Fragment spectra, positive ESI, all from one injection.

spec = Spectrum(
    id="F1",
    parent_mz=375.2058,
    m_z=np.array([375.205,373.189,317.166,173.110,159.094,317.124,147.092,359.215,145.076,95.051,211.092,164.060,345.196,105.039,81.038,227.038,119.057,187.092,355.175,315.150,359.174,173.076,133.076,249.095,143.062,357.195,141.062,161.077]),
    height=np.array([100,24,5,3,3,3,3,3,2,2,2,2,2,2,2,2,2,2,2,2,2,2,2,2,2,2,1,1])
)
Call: Tentative composition C24H27N2O2+. This scan alone may not settle the call. Elutes at 58 s.

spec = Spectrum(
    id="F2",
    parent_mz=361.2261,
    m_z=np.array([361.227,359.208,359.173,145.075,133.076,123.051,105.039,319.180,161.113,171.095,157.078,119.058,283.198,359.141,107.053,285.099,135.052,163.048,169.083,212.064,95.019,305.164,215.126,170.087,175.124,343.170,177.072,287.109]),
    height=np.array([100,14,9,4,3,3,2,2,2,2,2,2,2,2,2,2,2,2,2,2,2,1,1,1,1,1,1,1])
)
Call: Losses from the precursor: C4H8 to 305.164. Low-mass fragments fit 133.076 C8H9N2+. No formula scored well. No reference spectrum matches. Elutes at 61 s.

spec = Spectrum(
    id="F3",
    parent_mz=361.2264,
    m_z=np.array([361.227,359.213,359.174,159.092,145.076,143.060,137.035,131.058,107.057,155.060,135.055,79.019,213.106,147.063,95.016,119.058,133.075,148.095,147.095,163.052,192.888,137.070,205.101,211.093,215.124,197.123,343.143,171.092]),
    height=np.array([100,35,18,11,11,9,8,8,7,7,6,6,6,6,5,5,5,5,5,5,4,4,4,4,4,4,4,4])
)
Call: Low-mass fragments fit 171.092 C11H11N2+, 145.076 C9H9N2+, 143.060 C9H7N2+. No formula scored well. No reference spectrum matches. Elutes at 63 s.

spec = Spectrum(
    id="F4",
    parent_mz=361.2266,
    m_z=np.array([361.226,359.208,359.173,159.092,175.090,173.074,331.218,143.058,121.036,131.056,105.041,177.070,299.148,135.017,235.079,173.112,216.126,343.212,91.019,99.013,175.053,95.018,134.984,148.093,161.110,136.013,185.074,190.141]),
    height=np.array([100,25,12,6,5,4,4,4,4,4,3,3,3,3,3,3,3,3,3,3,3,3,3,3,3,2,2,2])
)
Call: No formula scored well. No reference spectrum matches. Elutes at 64 s.

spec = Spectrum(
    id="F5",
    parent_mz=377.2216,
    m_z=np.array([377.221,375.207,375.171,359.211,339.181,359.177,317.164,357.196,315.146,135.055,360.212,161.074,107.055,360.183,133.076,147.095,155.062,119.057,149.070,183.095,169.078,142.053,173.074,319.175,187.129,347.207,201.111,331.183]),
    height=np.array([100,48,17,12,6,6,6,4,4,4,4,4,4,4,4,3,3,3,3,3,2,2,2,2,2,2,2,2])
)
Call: Losses from the precursor: H2O to 359.211. Low-mass fragments fit 133.076 C8H9N2+. No formula scored well. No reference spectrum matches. Elutes at 65 s.

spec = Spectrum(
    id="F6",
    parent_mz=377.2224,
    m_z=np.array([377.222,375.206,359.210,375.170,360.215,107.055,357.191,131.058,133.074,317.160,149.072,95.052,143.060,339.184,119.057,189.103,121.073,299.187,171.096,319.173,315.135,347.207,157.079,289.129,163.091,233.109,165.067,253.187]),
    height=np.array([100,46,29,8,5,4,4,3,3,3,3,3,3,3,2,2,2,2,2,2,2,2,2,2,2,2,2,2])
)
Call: Losses from the precursor: H2O to 359.210. Low-mass fragments fit 143.060 C9H7N2+. No formula scored well. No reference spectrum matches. Elutes at 66 s.

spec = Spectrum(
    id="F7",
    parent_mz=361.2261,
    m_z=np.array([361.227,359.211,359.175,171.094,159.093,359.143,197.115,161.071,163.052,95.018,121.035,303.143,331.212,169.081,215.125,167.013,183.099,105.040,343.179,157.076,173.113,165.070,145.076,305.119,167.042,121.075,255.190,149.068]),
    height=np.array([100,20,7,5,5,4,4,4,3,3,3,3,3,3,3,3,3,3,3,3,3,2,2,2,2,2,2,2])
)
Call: Low-mass fragments fit 165.070 C13H9+, 157.076 C10H9N2+, 145.076 C9H9N2+. No formula scored well. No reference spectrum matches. Elutes at 66 s.

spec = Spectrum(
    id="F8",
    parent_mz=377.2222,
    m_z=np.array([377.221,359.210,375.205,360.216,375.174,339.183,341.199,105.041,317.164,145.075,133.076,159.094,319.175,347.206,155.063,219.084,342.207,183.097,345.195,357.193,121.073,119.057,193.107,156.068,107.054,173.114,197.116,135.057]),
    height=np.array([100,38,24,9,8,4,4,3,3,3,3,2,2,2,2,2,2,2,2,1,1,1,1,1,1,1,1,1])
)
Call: Losses from the precursor: H2O to 359.210. Low-mass fragments fit 133.076 C8H9N2+. Candidate ion formulas, none certain: C16H33N4O4S+, score 0.11. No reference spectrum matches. Elutes at 68 s.

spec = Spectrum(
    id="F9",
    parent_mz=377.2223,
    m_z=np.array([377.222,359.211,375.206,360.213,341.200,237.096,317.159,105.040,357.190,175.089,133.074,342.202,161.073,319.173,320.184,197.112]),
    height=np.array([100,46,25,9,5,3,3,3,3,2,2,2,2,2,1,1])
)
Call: Losses from the precursor: H2O to 359.211, 2 H2O to 341.200. Candidate ion formulas, none certain: C24H29N2O2+, score 0.84. Top candidate: [M+H]+ of C24H28N2O2. Assuming C24H29N2O2+: fragment formulas: 359.211 C24H27N2O+, 341.200 C24H25N2+. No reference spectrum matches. Elutes at 69 s.

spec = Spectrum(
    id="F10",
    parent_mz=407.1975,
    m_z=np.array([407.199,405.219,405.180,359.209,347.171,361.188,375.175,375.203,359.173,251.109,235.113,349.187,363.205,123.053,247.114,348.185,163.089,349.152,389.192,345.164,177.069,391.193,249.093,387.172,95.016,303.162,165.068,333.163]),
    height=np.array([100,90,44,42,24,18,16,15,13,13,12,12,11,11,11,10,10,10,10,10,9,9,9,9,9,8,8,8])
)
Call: Tentative composition C24H27N2O4+. Elutes at 71 s.

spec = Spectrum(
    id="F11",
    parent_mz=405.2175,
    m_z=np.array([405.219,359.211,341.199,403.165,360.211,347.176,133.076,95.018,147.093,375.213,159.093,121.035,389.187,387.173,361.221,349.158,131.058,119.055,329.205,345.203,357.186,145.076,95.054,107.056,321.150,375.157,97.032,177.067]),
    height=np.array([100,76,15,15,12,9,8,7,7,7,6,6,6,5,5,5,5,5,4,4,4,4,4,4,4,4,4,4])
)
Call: Losses from the precursor: CH2O2 to 359.211. Candidate ion formulas, none certain: C25H29N2O3+, score 0.61. Top candidate: [M+H]+ of C25H28N2O3. Assuming C25H29N2O3+: fragments: 389.187 C24H25N2O3+, 359.211 C24H27N2O+, 347.176 C22H23N2O2+, 321.150 C21H21O3+, 145.076 C9H9N2+, 133.076 C8H9N2+. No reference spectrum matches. Elutes at 75 s.

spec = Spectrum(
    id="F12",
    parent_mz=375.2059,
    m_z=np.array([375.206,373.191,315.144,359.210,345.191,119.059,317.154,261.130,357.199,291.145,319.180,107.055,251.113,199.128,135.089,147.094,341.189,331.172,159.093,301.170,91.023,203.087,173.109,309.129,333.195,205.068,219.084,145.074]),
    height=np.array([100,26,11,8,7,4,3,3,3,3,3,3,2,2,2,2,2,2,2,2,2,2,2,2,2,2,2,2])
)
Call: No formula scored well. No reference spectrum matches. Elutes at 76 s.

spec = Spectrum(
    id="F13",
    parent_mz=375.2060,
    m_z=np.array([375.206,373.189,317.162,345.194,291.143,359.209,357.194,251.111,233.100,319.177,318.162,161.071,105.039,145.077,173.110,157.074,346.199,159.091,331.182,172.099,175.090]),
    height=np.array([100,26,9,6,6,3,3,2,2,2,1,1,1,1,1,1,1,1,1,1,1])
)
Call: Losses from the precursor: H2O to 357.194, CH2O to 345.194. No formula scored well. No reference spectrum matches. Elutes at 79 s.

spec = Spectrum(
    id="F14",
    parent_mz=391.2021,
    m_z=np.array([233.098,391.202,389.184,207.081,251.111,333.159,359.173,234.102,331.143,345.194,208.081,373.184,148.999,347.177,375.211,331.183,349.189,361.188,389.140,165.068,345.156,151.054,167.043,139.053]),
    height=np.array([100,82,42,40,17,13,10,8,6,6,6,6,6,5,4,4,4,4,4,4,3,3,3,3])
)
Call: Tentative composition C24H27N2O3+. This scan alone may not settle the call. Elutes at 82 s.

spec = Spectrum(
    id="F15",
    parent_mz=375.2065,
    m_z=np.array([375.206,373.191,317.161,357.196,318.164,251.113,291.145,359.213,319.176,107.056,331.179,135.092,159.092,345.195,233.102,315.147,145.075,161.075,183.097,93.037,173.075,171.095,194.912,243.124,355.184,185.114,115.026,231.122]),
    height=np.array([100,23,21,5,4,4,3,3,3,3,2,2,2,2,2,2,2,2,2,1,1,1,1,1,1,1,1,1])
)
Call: Losses from the precursor: H2O to 357.196. No formula scored well. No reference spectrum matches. Elutes at 83 s.

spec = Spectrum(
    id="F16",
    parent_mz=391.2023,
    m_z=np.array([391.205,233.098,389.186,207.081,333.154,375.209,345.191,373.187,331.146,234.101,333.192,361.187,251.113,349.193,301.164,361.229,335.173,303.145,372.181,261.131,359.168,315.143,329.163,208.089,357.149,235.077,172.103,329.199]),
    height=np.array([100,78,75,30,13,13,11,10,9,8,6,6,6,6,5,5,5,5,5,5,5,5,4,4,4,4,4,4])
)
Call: Tentative composition C24H27N2O3+. Elutes at 83 s.

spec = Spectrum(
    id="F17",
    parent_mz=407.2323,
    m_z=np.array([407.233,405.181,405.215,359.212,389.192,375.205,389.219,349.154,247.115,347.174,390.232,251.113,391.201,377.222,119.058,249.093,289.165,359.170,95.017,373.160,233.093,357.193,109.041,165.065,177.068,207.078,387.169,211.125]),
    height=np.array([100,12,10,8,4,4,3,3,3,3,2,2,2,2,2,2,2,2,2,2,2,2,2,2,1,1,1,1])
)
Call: Losses from the precursor: CH2O to 377.222, CH4O to 375.205. No formula scored well. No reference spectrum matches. Elutes at 85 s.

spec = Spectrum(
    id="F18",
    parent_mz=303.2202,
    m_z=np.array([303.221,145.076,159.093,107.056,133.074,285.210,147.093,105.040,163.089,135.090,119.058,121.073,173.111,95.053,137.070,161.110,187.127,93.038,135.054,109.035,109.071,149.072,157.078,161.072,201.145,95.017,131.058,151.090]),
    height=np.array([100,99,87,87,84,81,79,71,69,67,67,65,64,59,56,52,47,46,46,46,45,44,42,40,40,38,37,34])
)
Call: Losses from the precursor: H2O to 285.210. No formula scored well. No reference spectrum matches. Elutes at 92 s.

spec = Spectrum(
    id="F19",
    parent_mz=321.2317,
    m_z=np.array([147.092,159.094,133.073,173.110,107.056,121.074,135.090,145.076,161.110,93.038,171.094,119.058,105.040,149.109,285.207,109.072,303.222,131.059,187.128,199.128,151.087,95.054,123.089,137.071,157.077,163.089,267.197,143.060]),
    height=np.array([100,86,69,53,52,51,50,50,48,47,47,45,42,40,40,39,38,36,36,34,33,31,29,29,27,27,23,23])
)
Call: Low-mass fragments fit 147.092 C9H11N2+, 145.076 C9H9N2+. Candidate ion formulas, none certain: C15H34N2O3P+, score 0.16. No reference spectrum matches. Elutes at 94 s.

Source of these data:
Acquired on: maXis
This injection: method: C18 reverse phase, ESI positive, maXis; run type: standard; extract: dichloromethane-methanol (1:1); material: cembrane diterpene reference compounds
Data set: Sarcophyton coral samples from Palau
Keywords: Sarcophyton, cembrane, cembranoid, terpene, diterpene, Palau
